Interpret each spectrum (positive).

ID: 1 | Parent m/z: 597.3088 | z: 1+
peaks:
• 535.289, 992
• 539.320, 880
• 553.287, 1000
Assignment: The ion is C25H50NaO14+. This ion alone may not settle the call. tR 485 s.

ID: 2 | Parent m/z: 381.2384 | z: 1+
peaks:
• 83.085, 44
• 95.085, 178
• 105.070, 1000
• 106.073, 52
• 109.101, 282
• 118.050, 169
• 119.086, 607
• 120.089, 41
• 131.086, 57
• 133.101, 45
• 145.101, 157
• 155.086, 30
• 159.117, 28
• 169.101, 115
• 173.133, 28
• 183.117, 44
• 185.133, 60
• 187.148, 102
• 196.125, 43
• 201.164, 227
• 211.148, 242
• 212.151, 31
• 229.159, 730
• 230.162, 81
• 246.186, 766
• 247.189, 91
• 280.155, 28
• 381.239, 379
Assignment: Candidate ion formulas, none certain: C20H33N2O5+ (score 0.72, explains 91%). Top candidate: [M+H]+ of C20H32N2O5. Under C20H33N2O5+: fragments: 246.186 C16H24NO+, 229.159 C16H21O+, 201.164 C15H21+, 187.148 C14H19+, 185.133 C14H17+, 183.117 C14H15+, 169.101 C13H13+, 145.101 C11H13+, 133.101 C10H13+, 131.086 C10H11+, 119.086 C9H11+, 118.050 C4H8NO3+, 109.101 C8H13+, 105.070 C8H9+, 95.085 C7H11+, 83.085 C6H11+. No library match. tR 486 s.

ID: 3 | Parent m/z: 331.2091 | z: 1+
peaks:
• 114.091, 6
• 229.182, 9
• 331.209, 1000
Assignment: The ion is C15H32NaO6+. This ion alone may not settle the call. tR 488 s.

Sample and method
Source given for the study: environmental samples
Mass spectrometer: Q Exactive
Preparation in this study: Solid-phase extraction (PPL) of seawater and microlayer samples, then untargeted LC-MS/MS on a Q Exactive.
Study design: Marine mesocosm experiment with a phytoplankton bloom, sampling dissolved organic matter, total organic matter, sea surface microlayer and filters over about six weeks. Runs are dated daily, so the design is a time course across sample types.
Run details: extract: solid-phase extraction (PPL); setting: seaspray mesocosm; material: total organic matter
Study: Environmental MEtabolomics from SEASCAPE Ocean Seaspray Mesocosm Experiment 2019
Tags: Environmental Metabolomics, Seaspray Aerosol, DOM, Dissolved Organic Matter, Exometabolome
